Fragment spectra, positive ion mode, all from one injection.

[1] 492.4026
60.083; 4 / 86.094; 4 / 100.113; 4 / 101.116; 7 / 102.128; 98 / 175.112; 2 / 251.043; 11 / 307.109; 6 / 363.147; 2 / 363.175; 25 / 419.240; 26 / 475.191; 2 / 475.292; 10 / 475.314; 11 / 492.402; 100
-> Low-mass fragments fit 102.128 C6H16N+. Ranked ion formulas (unconfirmed): C30H54NO4+ (score 0.08, explains 29%). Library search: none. Observed at 153 s.

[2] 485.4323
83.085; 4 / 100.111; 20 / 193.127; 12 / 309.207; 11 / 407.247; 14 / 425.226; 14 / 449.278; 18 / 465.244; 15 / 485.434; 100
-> Low-mass fragments fit 100.111 C6H14N+, 83.085 C6H11+. Formula: undetermined. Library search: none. Observed at 182 s.

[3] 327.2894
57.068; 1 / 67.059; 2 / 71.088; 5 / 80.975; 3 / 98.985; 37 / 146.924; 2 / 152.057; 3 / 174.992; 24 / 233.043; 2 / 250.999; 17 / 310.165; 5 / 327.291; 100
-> Tentative composition C20H39O3+. This spectrum alone may not be enough to confirm it. Observed at 188 s.

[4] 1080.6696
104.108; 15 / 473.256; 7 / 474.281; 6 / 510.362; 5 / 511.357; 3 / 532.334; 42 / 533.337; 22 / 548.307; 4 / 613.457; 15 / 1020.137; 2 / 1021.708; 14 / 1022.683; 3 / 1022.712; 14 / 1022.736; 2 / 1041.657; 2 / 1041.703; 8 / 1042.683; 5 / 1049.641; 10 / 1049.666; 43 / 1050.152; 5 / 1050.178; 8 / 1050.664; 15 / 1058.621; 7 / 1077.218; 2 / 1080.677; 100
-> Precursor loses CH2O to 1050.664. Low-mass fragments fit 104.108 C5H14NO+. Possible markers: 104.108 (choline). Formula: undetermined. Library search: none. Observed at 120 s.

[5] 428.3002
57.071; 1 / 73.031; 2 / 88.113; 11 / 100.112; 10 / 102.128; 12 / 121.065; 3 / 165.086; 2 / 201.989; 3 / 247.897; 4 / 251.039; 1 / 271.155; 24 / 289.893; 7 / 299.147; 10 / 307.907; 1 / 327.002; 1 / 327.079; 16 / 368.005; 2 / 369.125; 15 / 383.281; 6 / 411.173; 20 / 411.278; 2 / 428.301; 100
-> Precursor loses CH3NO to 383.281. Low-mass fragments fit 102.128 C6H16N+, 100.112 C6H14N+, 88.113 C5H14N+. Formula: undetermined. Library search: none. Observed at 130 s.

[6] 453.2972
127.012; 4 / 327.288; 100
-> Ion C22H46O7P+, likely [M+H]+ of C22H45O7P; structure open. This scan alone may not settle the call. Confidence 0.78. Observed at 192 s.
Candidates for C22H45O7P [M+H]+, with the chance of each: 0.11 CCCCCCCCCCCCCCCCC(=O)OCC(O)COP(=O)(OC)OC (in silico); 0.89 something else
Annotated peaks: 327.288: C20H39O3+

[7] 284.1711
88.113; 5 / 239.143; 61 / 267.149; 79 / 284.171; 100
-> Tentative composition C11H26NO7+. This scan alone may not settle the call. Much of the strong signal is not assigned to this ion. Observed at 132 s.

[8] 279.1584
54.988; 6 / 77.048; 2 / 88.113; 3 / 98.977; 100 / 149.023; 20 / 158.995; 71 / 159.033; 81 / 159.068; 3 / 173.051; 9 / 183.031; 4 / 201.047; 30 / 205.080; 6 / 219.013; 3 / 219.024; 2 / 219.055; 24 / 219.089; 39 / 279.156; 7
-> Tentative composition C16H23O4+. Possibly formed in the source. Much of the strong signal is not assigned to this ion. Observed at 151 s.

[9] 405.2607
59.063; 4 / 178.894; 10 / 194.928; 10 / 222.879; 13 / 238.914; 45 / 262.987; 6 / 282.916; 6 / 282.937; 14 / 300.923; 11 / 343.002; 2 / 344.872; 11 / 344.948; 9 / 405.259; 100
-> Tentative composition C22H38NaO5+. Another ion of the same compound would help confirm this. Much of the strong signal is not assigned to this ion. Observed at 136 s.

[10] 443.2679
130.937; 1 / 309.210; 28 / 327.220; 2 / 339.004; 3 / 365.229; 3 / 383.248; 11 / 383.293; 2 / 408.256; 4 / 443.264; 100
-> Precursor loses C2H4O2 to 383.248. Ranked ion formulas (unconfirmed): C29H35N2O2+ (score 0.39, explains 79%). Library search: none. Observed at 186 s.

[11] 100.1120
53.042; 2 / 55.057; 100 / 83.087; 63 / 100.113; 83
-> The ion is C6H14N+. Observed at 150 s.

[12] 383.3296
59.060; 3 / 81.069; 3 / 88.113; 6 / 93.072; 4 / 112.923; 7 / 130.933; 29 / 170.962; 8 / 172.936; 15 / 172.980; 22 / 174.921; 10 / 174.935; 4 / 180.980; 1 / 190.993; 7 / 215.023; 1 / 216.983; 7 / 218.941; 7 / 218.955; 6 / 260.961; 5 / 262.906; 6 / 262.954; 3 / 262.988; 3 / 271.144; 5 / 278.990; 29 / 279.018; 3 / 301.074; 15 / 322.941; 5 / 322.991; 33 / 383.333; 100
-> Low-mass fragments fit 88.113 C5H14N+, 59.060 C2H7N2+. Formula: undetermined. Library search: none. Observed at 135 s.

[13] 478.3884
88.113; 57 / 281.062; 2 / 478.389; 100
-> Tentative composition C29H52NO4+. Class: Steroids and steroid derivatives. Confidence 0.85. Observed at 127 s.
Annotated peaks: 478.389: C29H52NO4+ (precursor); 88.113: C5H14N+

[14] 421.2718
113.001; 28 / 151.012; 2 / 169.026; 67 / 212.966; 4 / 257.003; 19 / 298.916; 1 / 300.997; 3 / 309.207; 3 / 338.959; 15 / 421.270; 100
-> Ranked ion formulas (unconfirmed): C21H42O6P+ (score 0.19, explains 53%). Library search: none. Observed at 193 s.

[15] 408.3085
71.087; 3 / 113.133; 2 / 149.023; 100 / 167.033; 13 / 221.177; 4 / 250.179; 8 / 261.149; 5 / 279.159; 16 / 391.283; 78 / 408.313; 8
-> Ion C24H42NO4+, likely [M+NH4]+ of C24H38O4; structure open. Class: Benzene and substituted derivatives. Confidence 0.87. Observed at 179 s.
Candidates for C24H38O4 [M+NH4]+, with the chance of each: 0.30 Bis(2-ethylhexyl) terephthalate, CCCCC(CC)COC(=O)c1ccc(C(=O)OCC(CC)CCCC)cc1; 0.09 bis(2-ethylhexyl) benzene-1,3-dicarboxylate, CCCCC(CC)COC(=O)c1cccc(C(=O)OCC(CC)CCCC)c1; 0.06 dioctyl benzene-1,4-dicarboxylate, CCCCCCCCOC(=O)c1ccc(C(=O)OCCCCCCCC)cc1; 0.04 bis(6-methylheptyl) benzene-1,3-dicarboxylate, CC(C)CCCCCOC(=O)c1cccc(C(=O)OCCCCCC(C)C)c1; 0.04 dioctyl benzene-1,3-dicarboxylate, CCCCCCCCOC(=O)c1cccc(C(=O)OCCCCCCCC)c1; 0.47 something else
Annotated peaks: 408.313: C24H42NO4+ (precursor); 391.283: C24H39O4+; 279.159: C16H23O4+; 250.179: C15H24NO2+; 167.033: C8H7O4+; 149.023: C8H5O3+

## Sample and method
Material: lipid standards
Run type: standard
Method: QTOF positive mode
Title: Metabolomics Workbench ST000777 - GNPS - Metabolic Adaptations to Chronic and Acute Exercise in Overweight Adults (ATX-Study) preliminary data
Keywords: Metabolomics Workbench, ST000777, MS analysis
